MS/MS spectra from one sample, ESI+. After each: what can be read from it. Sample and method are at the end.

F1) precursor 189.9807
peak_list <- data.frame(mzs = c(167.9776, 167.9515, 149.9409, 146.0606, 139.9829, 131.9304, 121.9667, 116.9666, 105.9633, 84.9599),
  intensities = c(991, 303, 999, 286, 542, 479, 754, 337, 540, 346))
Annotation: Reads as inorganic or metal-containing ion. (p = 0.80). Elutes at 46 s.

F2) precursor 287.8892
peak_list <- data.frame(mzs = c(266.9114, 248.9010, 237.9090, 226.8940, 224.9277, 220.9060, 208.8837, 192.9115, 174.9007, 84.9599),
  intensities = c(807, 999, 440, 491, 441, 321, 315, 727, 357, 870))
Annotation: Reads as inorganic or metal-containing ion. (p = 0.80). Elutes at 46 s.

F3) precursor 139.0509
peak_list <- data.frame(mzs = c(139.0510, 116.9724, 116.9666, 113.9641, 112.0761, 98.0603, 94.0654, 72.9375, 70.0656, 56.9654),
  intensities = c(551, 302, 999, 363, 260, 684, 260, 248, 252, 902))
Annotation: No confident match or formula. Elutes at 50 s.

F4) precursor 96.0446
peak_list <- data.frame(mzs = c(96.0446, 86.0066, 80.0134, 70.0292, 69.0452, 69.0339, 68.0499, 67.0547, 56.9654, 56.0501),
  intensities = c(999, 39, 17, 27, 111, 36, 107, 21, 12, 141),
  ion = c("C5H6NO+ (precursor)", NA, "C4H2NO+ (CH4 lost)", "C3H4NO+ (C2H2 lost)", NA, "C4H5O+ (HCN lost)", "C4H6N+ (CO lost)", NA, NA, NA))
Annotation: Ion C5H6NO+, likely [M+H]+ of C5H5NO; structure open. (p = 0.79). Elutes at 52 s.
Candidates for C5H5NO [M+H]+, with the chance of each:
- 4-Pyridinol, O=c1cc[nH]cc1, p=0.35
- 3-hydroxypyridine, Oc1cccnc1, p=0.06
- pyran-4-imine, N=c1ccocc1, p=0.04
- none of these, p=0.55

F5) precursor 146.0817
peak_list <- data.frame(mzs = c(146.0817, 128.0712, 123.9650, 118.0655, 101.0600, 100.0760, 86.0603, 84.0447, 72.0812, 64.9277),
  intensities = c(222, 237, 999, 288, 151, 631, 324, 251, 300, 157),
  ion = c("C6H12NO3+ (precursor)", "C6H10NO2+ (H2O lost)", NA, NA, "C5H9O2+ (CH3NO lost)", "C5H10NO+ (CH2O2 lost)", "C4H8NO+ (C2H4O2 lost)", "C4H6NO+ (C2H6O2 lost)", "C4H10N+ (C2H2O3 lost)", NA))
Annotation: Ion C6H12NO3+, likely [M+H]+ of C6H11NO3; structure open. (p = 0.89). Elutes at 62 s.

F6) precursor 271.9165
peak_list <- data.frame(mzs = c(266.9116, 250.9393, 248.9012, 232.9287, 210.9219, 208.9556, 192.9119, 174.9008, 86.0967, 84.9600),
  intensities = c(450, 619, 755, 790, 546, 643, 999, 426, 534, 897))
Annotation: Reads as inorganic or metal-containing ion. (p = 0.80). Elutes at 62 s.

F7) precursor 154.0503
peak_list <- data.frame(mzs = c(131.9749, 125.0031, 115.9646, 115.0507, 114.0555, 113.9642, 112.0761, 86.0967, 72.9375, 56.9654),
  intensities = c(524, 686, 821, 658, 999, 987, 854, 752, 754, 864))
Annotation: Composition C7H8NO3+; not identified further. Much of the strong signal is not assigned to this ion. Elutes at 65 s.

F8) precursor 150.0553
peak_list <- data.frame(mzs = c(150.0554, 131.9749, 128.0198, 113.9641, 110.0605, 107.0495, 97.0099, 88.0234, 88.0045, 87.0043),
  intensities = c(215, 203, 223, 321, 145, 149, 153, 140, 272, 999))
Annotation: Best ion formula, uncertain: C8H8NO2+. This spectrum alone may not be enough to confirm it. Much of the strong signal is not assigned to this ion. Elutes at 67 s.

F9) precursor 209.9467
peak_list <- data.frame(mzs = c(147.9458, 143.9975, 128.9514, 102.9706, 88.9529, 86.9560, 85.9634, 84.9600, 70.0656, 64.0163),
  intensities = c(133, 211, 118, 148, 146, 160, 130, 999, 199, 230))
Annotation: Reads as inorganic or metal-containing ion. (p = 0.80). Elutes at 68 s.

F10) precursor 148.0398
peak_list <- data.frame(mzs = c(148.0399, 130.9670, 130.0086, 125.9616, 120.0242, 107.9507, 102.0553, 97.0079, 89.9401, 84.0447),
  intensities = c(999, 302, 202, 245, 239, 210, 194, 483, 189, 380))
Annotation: Best ion formula, uncertain: C8H6NO2+. This spectrum alone may not be enough to confirm it. Elutes at 75 s.

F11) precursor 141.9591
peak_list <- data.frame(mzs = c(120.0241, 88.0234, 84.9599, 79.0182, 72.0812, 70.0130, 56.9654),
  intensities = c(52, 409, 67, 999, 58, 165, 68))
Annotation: No confident match or formula. Elutes at 78 s.

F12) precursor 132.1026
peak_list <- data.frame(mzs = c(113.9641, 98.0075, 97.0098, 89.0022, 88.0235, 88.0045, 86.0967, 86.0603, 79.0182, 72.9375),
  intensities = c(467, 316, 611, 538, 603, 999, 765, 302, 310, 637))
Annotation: Ion C6H14NO2+, likely [M+H]+ of C6H13NO2; structure open. Much of the strong signal is not assigned to this ion. Elutes at 83 s.

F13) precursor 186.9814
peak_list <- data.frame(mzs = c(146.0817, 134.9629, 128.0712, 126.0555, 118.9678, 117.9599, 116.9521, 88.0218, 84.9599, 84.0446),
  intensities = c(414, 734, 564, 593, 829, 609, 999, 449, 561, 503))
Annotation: No annotation. Elutes at 92 s.

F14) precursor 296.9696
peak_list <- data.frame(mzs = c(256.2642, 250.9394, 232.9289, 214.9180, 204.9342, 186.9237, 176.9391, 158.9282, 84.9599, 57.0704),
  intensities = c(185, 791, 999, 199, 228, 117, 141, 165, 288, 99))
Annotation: Reads as inorganic or metal-containing ion. (p = 0.80). Elutes at 92 s.

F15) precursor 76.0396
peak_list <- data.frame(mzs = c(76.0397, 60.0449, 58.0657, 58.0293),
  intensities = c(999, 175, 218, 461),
  ion = c("C2H6NO2+ (precursor)", NA, NA, "C2H4NO+ (H2O lost)"))
Annotation: Ion C2H6NO2+, likely [M+H]+ of C2H5NO2; structure open. Likely class: Carboxylic acids and derivatives. (p = 0.98). Elutes at 93 s.
Candidates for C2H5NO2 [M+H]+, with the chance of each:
- Glycine, NCC(=O)O, p=0.45
- none of these, p=0.55

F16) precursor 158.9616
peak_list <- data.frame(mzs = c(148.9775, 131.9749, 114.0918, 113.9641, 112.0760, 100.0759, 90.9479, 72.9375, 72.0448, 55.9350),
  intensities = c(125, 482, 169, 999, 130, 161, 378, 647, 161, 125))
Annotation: Reads as inorganic or metal-containing ion. (p = 0.80). Elutes at 96 s.

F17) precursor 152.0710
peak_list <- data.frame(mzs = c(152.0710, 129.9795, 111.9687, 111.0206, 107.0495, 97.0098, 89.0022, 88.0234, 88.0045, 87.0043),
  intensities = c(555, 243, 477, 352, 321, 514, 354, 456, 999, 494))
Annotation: Losses from the precursor: CH3NO to 107.0495. Small ions: 107.0495 C7H7O+. Elutes at 98 s.

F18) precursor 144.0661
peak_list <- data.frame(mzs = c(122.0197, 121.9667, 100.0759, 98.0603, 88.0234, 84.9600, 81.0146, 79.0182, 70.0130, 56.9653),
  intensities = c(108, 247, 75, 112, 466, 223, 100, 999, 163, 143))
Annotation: Losses from the precursor: CH2O2 to 98.0603. Small ions: 100.0759 C5H10NO+, 98.0603 C5H8NO+. Elutes at 104 s.

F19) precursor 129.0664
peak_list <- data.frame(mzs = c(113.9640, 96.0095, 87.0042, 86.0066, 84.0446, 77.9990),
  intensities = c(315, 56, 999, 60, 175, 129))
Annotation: Best ion formula, uncertain: C5H9N2O2+. Much of the strong signal is not assigned to this ion. Elutes at 106 s.

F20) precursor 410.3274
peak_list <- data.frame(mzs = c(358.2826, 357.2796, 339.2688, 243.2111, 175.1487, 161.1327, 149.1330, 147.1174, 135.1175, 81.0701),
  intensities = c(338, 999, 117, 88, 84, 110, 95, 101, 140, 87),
  ion = c(NA, "C24H37O2+ (2 H2O + NH3 lost)", "C24H35O+ (H9NO3 lost)", NA, "C13H19+", "C12H17+", "C11H17+", "C11H15+", "C10H15+", "C6H9+"))
Annotation: [M+NH4]+ of C24H40O4; probably Deoxycholic acid, CC(CCC(=O)O)C1CCC2C3CCC4CC(O)CCC4(C)C3CC(O)C12C or a near isomer. Likely class: Steroids and steroid derivatives. (p = 0.84). Elutes at 108 s.
Candidates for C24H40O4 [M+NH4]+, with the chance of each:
- Deoxycholic acid, CC(CCC(=O)O)C1CCC2C3CCC4CC(O)CCC4(C)C3CC(O)C12C, p=0.20
- Hyodeoxycholic acid, CC(CCC(=O)O)C1CCC2C3CC(O)C4CC(O)CCC4(C)C3CCC12C, p=0.08
- ChenoDeoxyCholic acid, CC(CCC(=O)O)C1CCC2C3C(O)CC4CC(O)CCC4(C)C3CCC12C, p=0.08
- CC(CCC(=O)O)C1CCC2C3CCC4CC(O)CCC4(C)C3C(O)CC12C, p=0.04
- 11beta,12beta-Dihydroxy-5beta-cholan-24-oic Acid, CC(CCC(=O)O)C1CCC2C3CCC4CCCCC4(C)C3C(O)C(O)C12C, p=0.04
- none of these, p=0.56

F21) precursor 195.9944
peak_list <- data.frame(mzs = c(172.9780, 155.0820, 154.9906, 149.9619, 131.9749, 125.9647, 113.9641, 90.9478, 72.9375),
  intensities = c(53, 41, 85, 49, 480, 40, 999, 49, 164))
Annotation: Reads as inorganic or metal-containing ion. (p = 0.80). Elutes at 112 s.

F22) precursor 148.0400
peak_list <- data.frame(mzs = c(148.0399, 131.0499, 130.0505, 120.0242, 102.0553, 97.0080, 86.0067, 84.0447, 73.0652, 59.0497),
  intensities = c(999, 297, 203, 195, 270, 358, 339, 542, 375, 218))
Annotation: Best ion formula, uncertain: C8H6NO2+. Elutes at 115 s.

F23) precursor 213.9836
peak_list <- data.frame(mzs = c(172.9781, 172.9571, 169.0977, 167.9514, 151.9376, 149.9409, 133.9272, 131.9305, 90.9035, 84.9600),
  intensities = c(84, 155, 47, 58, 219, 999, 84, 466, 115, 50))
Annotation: Reads as inorganic or metal-containing ion. (p = 0.80). Elutes at 120 s.

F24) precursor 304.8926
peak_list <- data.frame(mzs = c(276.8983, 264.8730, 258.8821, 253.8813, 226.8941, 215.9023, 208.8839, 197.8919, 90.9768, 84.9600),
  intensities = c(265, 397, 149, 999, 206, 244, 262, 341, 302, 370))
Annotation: Reads as inorganic or metal-containing ion. (p = 0.80). Elutes at 120 s.

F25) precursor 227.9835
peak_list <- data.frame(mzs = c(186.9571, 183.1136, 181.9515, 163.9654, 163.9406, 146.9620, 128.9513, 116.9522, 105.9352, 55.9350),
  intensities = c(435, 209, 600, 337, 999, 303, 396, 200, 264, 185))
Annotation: Reads as inorganic or metal-containing ion. (p = 0.80). Elutes at 127 s.

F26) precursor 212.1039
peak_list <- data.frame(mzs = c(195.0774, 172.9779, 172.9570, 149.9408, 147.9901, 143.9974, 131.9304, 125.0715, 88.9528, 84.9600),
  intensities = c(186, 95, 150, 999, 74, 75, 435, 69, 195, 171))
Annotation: Best ion formula, uncertain: C9H14N3O3+. This spectrum alone may not be enough to confirm it. Much of the strong signal is not assigned to this ion. Elutes at 129 s.

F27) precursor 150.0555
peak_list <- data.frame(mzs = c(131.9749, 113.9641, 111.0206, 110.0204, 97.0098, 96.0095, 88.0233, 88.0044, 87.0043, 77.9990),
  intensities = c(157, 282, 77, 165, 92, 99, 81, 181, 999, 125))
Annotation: Best ion formula, uncertain: C8H8NO2+. This spectrum alone may not be enough to confirm it. Much of the strong signal is not assigned to this ion. Elutes at 130 s.

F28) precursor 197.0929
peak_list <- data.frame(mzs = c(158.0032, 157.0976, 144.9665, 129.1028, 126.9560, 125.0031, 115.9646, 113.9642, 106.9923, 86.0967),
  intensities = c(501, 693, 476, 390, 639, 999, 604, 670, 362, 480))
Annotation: Best ion formula, uncertain: C9H13N2O3+. This spectrum alone may not be enough to confirm it. Much of the strong signal is not assigned to this ion. Elutes at 133 s.

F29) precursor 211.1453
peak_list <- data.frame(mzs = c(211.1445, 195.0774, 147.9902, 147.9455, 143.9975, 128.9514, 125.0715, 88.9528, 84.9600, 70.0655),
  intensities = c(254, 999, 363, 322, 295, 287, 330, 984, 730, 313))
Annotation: Best ion formula, uncertain: C11H19N2O2+. This spectrum alone may not be enough to confirm it. Much of the strong signal is not assigned to this ion. Elutes at 134 s.

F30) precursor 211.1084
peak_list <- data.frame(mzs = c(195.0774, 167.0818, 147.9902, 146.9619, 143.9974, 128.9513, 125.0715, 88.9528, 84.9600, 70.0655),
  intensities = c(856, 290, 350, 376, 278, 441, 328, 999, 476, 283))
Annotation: Best ion formula, uncertain: C10H15N2O3+. This spectrum alone may not be enough to confirm it. Much of the strong signal is not assigned to this ion. Elutes at 135 s.

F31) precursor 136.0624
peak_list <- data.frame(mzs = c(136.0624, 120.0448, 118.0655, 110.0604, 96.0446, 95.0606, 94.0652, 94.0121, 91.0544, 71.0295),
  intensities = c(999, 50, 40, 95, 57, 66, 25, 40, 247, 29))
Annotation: Best ion formula, uncertain: C5H6N5+. Elutes at 144 s.

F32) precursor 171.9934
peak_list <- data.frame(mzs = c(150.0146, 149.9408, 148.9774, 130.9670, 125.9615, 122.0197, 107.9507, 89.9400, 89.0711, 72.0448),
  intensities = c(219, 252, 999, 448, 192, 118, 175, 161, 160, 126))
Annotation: Reads as inorganic or metal-containing ion. (p = 0.80). Elutes at 144 s.

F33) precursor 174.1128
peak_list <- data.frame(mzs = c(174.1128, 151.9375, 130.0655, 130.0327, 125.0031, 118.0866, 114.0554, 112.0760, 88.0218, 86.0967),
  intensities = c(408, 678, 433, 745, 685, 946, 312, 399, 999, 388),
  ion = c("C8H16NO3+ (precursor)", NA, NA, NA, NA, "C5H12NO2+ (C3H4O lost)", "C5H8NO2+ (C3H8O lost)", "C6H10NO+ (C2H6O2 lost)", NA, "C5H12N+ (C3H4O3 lost)"))
Annotation: Ion C8H16NO3+, likely [M+H]+ of C8H15NO3; structure open. (p = 0.79). Elutes at 145 s.

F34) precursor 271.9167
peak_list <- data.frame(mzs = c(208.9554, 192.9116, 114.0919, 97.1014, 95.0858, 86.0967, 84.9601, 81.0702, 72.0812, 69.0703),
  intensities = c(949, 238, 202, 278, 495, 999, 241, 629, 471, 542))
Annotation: Small ions: 69.0703 C5H9+. Elutes at 146 s.

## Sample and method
Mass spectrometer: Q Exactive
Study design: Fecal samples from additional Ldlr-/- mice were collected over time to study how diet and intermittent hypoxia and hypercapnia affect the gut metabolome, especially microbial conjugated bile acids. The design is longitudinal with repeated fecal sampling per mouse.
This injection: method: blank injection; run type: blank
Title: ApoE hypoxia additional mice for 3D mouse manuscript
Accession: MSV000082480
